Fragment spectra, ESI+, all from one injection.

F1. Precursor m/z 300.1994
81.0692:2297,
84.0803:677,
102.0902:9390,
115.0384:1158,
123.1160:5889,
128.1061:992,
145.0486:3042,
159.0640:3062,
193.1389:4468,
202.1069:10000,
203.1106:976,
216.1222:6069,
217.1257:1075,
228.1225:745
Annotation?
Reads as magnesium adduct ion (MgC12H31NO4Na+). RT 2.7 min.

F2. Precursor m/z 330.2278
81.0702:1704 = C6H9+,
84.0810:1377 = C5H10N+,
101.0228:1240 = C4H5O3+,
102.0904:10000 = C5H12NO+,
103.0946:1140,
115.0364:802,
116.1061:5210 = C6H14NO+,
117.1096:712,
123.1145:5347,
128.1064:2010 = C7H14NO+,
147.0647:692 = C6H11O4+ (loss of C11H21NO),
149.0593:1140 = C9H9O2+ (loss of C8H23NO3),
223.0917:750,
330.2288:2812 = precursor
What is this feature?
Likely formula C17H31NO5 ([M+H]+, ion C17H32NO5+). RT 2.7 min.
Structure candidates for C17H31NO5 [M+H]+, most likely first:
- CCOC(=O)CCC(=O)OC1CC(C)(C)N(CCO)C(C)(C)C1 (in silico), p=0.19
- not listed, p=0.81

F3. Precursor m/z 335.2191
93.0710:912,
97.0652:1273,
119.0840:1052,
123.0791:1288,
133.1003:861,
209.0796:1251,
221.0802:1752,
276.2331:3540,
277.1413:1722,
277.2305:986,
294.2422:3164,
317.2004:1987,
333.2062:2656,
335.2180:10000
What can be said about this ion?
Composition C18H32NaO4+; not identified further. Another ion of the same compound would help confirm this. RT 4.1 min.

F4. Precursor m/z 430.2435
81.0692:538 = C6H9+,
84.0807:459 = C5H10N+ tetrahydropyridinium (piperidine type),
99.0428:531 = C5H7O2+,
102.0908:801 = C5H12NO+,
115.0380:1531 = C5H7O3+ (*C(=O)CCC(=O)OC),
123.1152:1917,
159.0649:3831 = C7H11O4+ (*CCOC(=O)CCC(=O)OC),
160.0719:287,
176.0886:221,
216.1225:10000 = C10H18NO4+,
217.1265:1644,
218.1261:230,
242.1369:614 = C12H20NO4+ (loss of C9H16O4),
430.2431:894 = precursor
What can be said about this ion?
[M+H]+ of C21H35NO8, probably COC(=O)CCC(=O)OCCN1C(C)(C)CC(OC(=O)CCC(=O)OC)CC1(C)C. Likely class: Carboxylic acids and derivatives. RT 3.0 min.
Structure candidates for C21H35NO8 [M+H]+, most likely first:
- COC(=O)CCC(=O)OCCN1C(C)(C)CC(OC(=O)CCC(=O)OC)CC1(C)C, p=0.78
- not listed, p=0.22

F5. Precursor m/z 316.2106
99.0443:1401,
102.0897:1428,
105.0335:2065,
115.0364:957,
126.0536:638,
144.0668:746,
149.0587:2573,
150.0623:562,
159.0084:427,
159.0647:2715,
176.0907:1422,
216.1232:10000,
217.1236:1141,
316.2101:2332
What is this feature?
Composition C16H30NO5+; not identified further. This scan alone may not settle the call. RT 1.5 min.

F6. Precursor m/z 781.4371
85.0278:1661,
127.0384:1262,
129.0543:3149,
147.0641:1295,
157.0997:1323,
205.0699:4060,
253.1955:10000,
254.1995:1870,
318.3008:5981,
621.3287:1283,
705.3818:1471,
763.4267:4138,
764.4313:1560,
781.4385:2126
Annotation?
Likely formula C41H64O14 ([M+H]+, ion C41H65O14+). RT 4.5 min.

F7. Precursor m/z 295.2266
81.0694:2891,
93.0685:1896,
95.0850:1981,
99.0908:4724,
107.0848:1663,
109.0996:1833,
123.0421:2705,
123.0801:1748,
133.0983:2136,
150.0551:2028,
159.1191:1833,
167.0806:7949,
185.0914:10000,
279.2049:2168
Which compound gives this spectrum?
Composition C18H31O3+; not identified further. This scan alone may not settle the call. Some main peaks are unassigned, so the spectrum may be mixed. RT 4.2 min.

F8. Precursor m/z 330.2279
81.0710:1223,
84.0808:928 = C5H10N+,
101.0236:1359 = C4H5O3+,
102.0906:10000 = C5H12NO+,
103.0930:1354,
105.0323:764 = C7H5O+,
116.1050:1267,
123.0842:551,
123.1151:4763,
128.1069:1721 = C7H14NO+,
129.0549:870 = C6H9O3+,
130.1234:2408,
149.0614:865,
330.2271:2466 = precursor
Which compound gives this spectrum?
Likely formula C17H31NO5 ([M+H]+, ion C17H32NO5+). This scan alone may not settle the call. RT 2.6 min.
Structure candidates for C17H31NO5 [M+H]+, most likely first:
- CCOC(=O)CCC(=O)OC1CC(C)(C)N(CCO)C(C)(C)C1 (in silico), p=0.16
- CCOC(=O)CCC(=O)OC(C)N1C(C)(C)CC(O)CC1(C)C, p=0.03
- not listed, p=0.81

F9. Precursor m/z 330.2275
81.0693:1022 = C6H9+,
84.0798:1062 = C5H10N+,
95.0851:266,
101.0224:967 = C4H5O3+,
102.0903:10000 = C5H12NO+,
103.0942:424,
123.1159:3511 = C9H15+,
128.1050:873,
129.0541:698 = C6H9O3+,
147.0635:331,
149.0592:322,
271.0875:411,
272.0912:392,
330.2287:2443 = precursor
What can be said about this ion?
Likely formula C17H31NO5 ([M+H]+, ion C17H32NO5+). Likely class: Fatty Acyls. RT 2.7 min.
Structure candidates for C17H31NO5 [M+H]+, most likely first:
- CCOC(=O)CCC(=O)OC1CC(C)(C)N(CCO)C(C)(C)C1 (in silico), p=0.20
- CCOC(=O)CCC(=O)OC(C)N1C(C)(C)CC(O)CC1(C)C, p=0.03
- not listed, p=0.77

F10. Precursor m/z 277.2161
91.0533:4773 = C7H7+ (loss of C11H22O2),
93.0694:7832 = C7H9+ (loss of C11H20O2),
95.0856:4246 = C7H11+ (loss of C11H18O2),
105.0700:8169 = C8H9+ (loss of C10H20O2),
107.0843:8887 = C8H11+ (loss of C10H18O2),
119.0833:9604,
123.0662:3416,
123.0790:4756,
131.0853:4131 = C10H11+ (loss of C8H18O2),
133.1007:10000 = C10H13+ (loss of C8H16O2),
136.0762:4131,
143.0854:3359 = C11H11+ (loss of C7H18O2),
147.1171:9263 = C11H15+ (loss of C7H14O2),
161.1332:8906
What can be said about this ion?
Composition C18H29O2+; not identified further. This scan alone may not settle the call. RT 4.3 min.

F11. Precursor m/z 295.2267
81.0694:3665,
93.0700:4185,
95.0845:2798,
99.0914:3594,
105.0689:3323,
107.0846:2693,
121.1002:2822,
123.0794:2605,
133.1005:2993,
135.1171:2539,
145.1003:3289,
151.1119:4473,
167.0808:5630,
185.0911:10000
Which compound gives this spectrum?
By mass alone: 151.1119 C10H15O+, 133.1005 C10H13+, 121.1002 C9H13+, 107.0846 C8H11+, 105.0689 C8H9+, 95.0845 C7H11+, 93.0700 C7H9+, 81.0694 C6H9+. No confident formula. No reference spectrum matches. RT 4.2 min.

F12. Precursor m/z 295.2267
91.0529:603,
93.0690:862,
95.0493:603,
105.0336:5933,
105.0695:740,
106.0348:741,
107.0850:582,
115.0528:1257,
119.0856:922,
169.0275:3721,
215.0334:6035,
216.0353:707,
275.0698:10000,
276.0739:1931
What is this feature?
Tentative composition C18H31O3+. Some main peaks are unassigned, so the spectrum may be mixed. RT 4.3 min.

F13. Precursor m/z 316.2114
81.0710:968,
84.0786:1006,
95.0880:675,
102.0904:10000 = C5H12NO+,
105.0330:1873 = C7H5O+,
106.0361:669,
115.0390:1198 = C5H7O3+,
123.1165:2427 = C9H15+ (loss of C7H15NO5),
128.1060:605 = C7H14NO+ (loss of C9H16O4),
149.0579:4961,
150.0614:452,
191.0062:497,
218.1652:554,
316.2132:2803 = precursor
Best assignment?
Likely formula C16H29NO5 ([M+H]+, ion C16H30NO5+). Likely class: Fatty Acyls. RT 2.2 min.
Structure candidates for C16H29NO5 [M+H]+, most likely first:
- COC(=O)CCC(=O)OCCN1C(C)(C)CC(O)CC1(C)C, p=0.21
- COC(=O)CCC(=O)OC1CC(C)(C)N(CCO)C(C)(C)C1 (in silico), p=0.06
- not listed, p=0.73

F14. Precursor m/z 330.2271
81.0694:765 = C6H9+,
84.0798:1549 = C5H10N+,
101.0219:887 = C4H5O3+,
102.0904:10000 = C5H12NO+,
103.0935:1074,
115.0357:721,
116.1068:7480 = C6H14NO+,
123.0780:676,
123.1160:8599 = C9H15+,
128.1077:1642,
129.0533:838 = C6H9O3+,
142.1212:1432 = C8H16NO+ (loss of C9H16O4),
149.0581:1946 = C9H9O2+ (loss of C8H23NO3),
330.2261:2661 = precursor
Annotation?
Likely formula C17H31NO5 ([M+H]+, ion C17H32NO5+). RT 2.6 min.
Structure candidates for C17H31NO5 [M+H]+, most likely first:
- CCOC(=O)CCC(=O)OC1CC(C)(C)N(CCO)C(C)(C)C1 (in silico), p=0.19
- not listed, p=0.81

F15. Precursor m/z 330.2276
79.0578:563,
81.0694:595 = C6H9+,
84.0799:1113 = C5H10N+,
101.0228:1049 = C4H5O3+,
102.0909:10000 = C5H12NO+,
103.0941:719,
116.1080:1901,
121.1035:742,
123.1166:4260 = C9H15+,
128.1061:912 = C7H14NO+,
129.0523:820,
149.0604:1461,
184.1674:660,
330.2250:2295 = precursor
Annotation?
Likely formula C17H31NO5 ([M+H]+, ion C17H32NO5+). RT 2.6 min.
Structure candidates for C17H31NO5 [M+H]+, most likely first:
- CCOC(=O)CCC(=O)OC1CC(C)(C)N(CCO)C(C)(C)C1 (in silico), p=0.19
- not listed, p=0.81

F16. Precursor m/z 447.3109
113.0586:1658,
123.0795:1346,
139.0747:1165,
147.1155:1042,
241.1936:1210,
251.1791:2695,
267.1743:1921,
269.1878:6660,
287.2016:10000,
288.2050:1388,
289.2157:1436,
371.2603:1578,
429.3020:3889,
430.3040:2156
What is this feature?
Composition C27H43O5+; not identified further. RT 4.2 min.

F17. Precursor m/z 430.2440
99.0438:446 = C5H7O2+,
102.0910:743 = C5H12NO+,
115.0381:1090 = C5H7O3+ (*C(=O)CCC(=O)OC),
123.1161:1870 = C9H15+,
159.0641:3367 = C7H11O4+ (*CCOC(=O)CCC(=O)OC),
160.0675:385,
173.0804:397,
176.0916:503 = C7H14NO4+,
216.1226:10000 = C10H18NO4+,
217.1286:1033,
230.1394:2045,
231.1414:342,
242.1382:792 = C12H20NO4+ (loss of C9H16O4),
430.2447:1357 = precursor
Which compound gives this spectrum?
[M+H]+ of C21H35NO8, probably COC(=O)CCC(=O)OCCN1C(C)(C)CC(OC(=O)CCC(=O)OC)CC1(C)C. Likely class: Carboxylic acids and derivatives. RT 2.9 min.
Structure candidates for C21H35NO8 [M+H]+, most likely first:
- COC(=O)CCC(=O)OCCN1C(C)(C)CC(OC(=O)CCC(=O)OC)CC1(C)C, p=0.77
- not listed, p=0.23

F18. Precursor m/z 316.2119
81.0714:518,
84.0794:493 = C5H10N+,
95.0844:280,
102.0907:10000 = C5H12NO+,
103.0941:637,
105.0318:914,
111.0803:349,
115.0394:1318 = C5H7O3+,
123.1144:2448,
125.0648:201,
128.1068:671 = C7H14NO+ (loss of C9H16O4),
149.0580:1875 = C9H9O2+ (loss of C7H21NO3),
151.0688:245,
316.2120:2303 = precursor
What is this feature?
Likely formula C16H29NO5 ([M+H]+, ion C16H30NO5+). This scan alone may not settle the call. RT 2.3 min.
Structure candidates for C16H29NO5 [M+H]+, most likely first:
- COC(=O)CCC(=O)OCCN1C(C)(C)CC(O)CC1(C)C, p=0.09
- CC1(C)CC(OC(=O)CCCC(=O)O)CC(C)(C)N1CCO (in silico), p=0.03
- not listed, p=0.88

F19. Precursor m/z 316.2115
85.0667:945,
99.0433:1960 = C5H7O2+,
102.0905:1443 = C5H12NO+,
105.0321:1812 = C7H5O+,
115.0373:1586,
123.1129:775,
149.0579:4128,
150.0634:873,
159.0645:4963 = C7H11O4+ (loss of C9H19NO),
160.0672:750,
176.0920:1683,
216.1218:10000 = C10H18NO4+ (loss of C6H12O),
217.1256:2213,
316.2122:2561 = precursor
Annotation?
Tentatively COC(=O)CCC(=O)OCCN1C(C)(C)CC(O)CC1(C)C (C16H29NO5, [M+H]+). This scan alone may not settle the call. RT 1.6 min.
Structure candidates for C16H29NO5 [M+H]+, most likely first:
- COC(=O)CCC(=O)OCCN1C(C)(C)CC(O)CC1(C)C, p=0.67
- C=C(CC(=O)OC)OOCCN1C(C)(C)CC(O)CC1(C)C, p=0.03
- not listed, p=0.30

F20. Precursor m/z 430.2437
81.0684:218,
95.0847:229,
99.0426:619,
102.0911:463 = C5H12NO+,
115.0386:1022 = C5H7O3+ (*C(=O)CCC(=O)OC),
123.1163:1901 = C9H15+,
159.0650:3242 = C7H11O4+ (*CCOC(=O)CCC(=O)OC),
173.0785:263,
176.0902:338,
216.1223:10000 = C10H18NO4+,
217.1267:1057,
230.1394:781,
242.1373:619 = C12H20NO4+ (loss of C9H16O4),
430.2433:1006 = precursor
What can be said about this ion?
[M+H]+ of C21H35NO8, probably COC(=O)CCC(=O)OCCN1C(C)(C)CC(OC(=O)CCC(=O)OC)CC1(C)C. Likely class: Carboxylic acids and derivatives. RT 2.9 min.
Structure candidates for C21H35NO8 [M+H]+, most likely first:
- COC(=O)CCC(=O)OCCN1C(C)(C)CC(OC(=O)CCC(=O)OC)CC1(C)C, p=0.78
- not listed, p=0.22

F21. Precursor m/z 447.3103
145.0990:994,
147.1159:1074 = C11H15+,
157.1030:1015,
251.1762:1093,
253.1942:4949 = C19H25+ (loss of C8H18O5),
254.2008:1061 = C19H26+•,
269.1891:5454 = C19H25O+ (loss of C8H18O4),
270.1913:1470,
271.2066:10000,
287.1998:1774 = C19H27O2+ (loss of C8H16O3),
289.2147:2888 = C19H29O2+ (loss of C8H14O3),
373.2710:975 = C24H37O3+ (loss of C3H6O2),
429.3005:1316,
431.3170:2157
What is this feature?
Likely formula C27H42O5 ([M+H]+, ion C27H43O5+). RT 4.3 min.

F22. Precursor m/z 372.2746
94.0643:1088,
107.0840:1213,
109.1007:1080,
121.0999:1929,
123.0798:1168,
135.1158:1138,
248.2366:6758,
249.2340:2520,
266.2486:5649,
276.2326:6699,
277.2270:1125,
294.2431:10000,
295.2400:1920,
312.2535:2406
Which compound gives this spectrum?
Tentative composition C20H38NO5+. This scan alone may not settle the call. RT 4.1 min.

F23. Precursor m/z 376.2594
125.0693:206,
126.0543:287 = C6H8NO2+,
208.1446:502,
209.1280:2097 = C11H17N2O2+ (loss of C10H17NO),
218.1282:1232 = C12H16N3O+ (loss of C9H18O2),
219.1134:394,
275.1749:1214 = C16H23N2O2+ (*c1cc(NC(=O)C(C)(C)C)cc(NC(=O)C(C)(C)C)c1),
292.2016:2878 = C16H26N3O2+ (*Nc1cc(NC(=O)C(C)(C)C)cc(NC(=O)C(C)(C)C)c1),
293.1876:1466,
294.1894:213,
302.1856:2852 = C17H24N3O2+ (loss of C4H10O),
303.1886:782,
358.2464:389 = C21H32N3O2+ (loss of H2O),
376.2596:10000 = precursor
What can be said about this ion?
[M+H]+ of C21H33N3O3, probably CC(C)(C)C(=O)Nc1cc(NC(=O)C(C)(C)C)cc(NC(=O)C(C)(C)C)c1. Likely class: Benzene and substituted derivatives. RT 4.5 min.
Structure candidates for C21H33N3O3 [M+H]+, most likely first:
- CC(C)(C)C(=O)Nc1cc(NC(=O)C(C)(C)C)cc(NC(=O)C(C)(C)C)c1, p=0.70
- not listed, p=0.30

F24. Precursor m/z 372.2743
95.0488:1713 = C6H7O+,
97.0651:1560 = C6H9O+,
109.0604:1521,
109.0993:1422,
123.0794:2637,
135.1157:1774 = C10H15+,
144.0443:2010 = C9H6NO+,
161.1340:1713,
248.2370:10000 = C17H30N+ (loss of C3H8O5),
249.2343:3066,
250.2218:1437,
266.2477:7217 = C17H32NO+ (loss of C3H6O4),
267.2549:3350,
294.2434:5703
Identity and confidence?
Tentative composition C20H38NO5+. RT 4.1 min.

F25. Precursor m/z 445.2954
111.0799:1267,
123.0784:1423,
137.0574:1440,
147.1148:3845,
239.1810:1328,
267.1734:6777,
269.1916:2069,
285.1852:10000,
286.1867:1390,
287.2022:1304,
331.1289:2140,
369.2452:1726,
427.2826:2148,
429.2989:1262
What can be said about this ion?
Tentative composition C27H41O5+. RT 4.5 min.

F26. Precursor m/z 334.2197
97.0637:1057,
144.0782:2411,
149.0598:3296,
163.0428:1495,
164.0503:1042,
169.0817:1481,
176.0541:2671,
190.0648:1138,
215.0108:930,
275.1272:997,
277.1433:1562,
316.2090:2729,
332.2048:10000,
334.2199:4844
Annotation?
Neutral losses: H2O to 316.2090. No confident formula. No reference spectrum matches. RT 3.9 min.

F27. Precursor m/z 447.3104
113.0596:2397 = C6H9O2+,
143.0846:2130 = C11H11+,
173.0944:1635 = C12H13O+,
251.1796:4944,
267.1743:10000,
268.1781:2820,
269.1884:9873 = C19H25O+ (loss of C8H18O4),
270.1940:2175,
285.1844:4575 = C19H25O2+ (loss of C8H18O3),
287.1999:2273 = C19H27O2+ (loss of C8H16O3),
409.2726:2057,
427.2839:2214,
429.3011:2605,
445.2958:2859
Annotation?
Tentative composition C27H43O5+. RT 4.5 min.

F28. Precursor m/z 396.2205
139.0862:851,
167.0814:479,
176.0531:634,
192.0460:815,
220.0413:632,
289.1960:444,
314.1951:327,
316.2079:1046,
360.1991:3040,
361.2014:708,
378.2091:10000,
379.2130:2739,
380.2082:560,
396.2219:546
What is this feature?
Neutral losses: H2O to 378.2091, 2 H2O to 360.1991. By mass alone: 139.0862 C7H11N2O+. No confident formula. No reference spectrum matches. RT 3.7 min.

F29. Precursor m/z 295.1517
119.0841:266,
123.0797:437,
145.0638:2539 = C10H9O+ (loss of C6H14O4),
146.0684:421,
161.0597:619 = C10H9O2+ (loss of C6H14O3),
175.0743:10000 = C11H11O2+ (loss of C5H12O3),
176.0781:1259,
189.0549:412,
203.1045:413,
219.0662:2389,
220.0681:527,
233.0815:452,
247.0953:728 = C14H15O4+ (loss of C2H8O),
293.1373:274
Which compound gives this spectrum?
Tentative composition C16H23O5+. RT 3.6 min.

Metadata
Species: Monocillium ligusticum
Acquired on: impact HD
Preparation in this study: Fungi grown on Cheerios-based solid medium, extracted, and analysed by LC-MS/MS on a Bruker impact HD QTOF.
Material: fungal culture extract
Medium: Cheerios-based medium
Study: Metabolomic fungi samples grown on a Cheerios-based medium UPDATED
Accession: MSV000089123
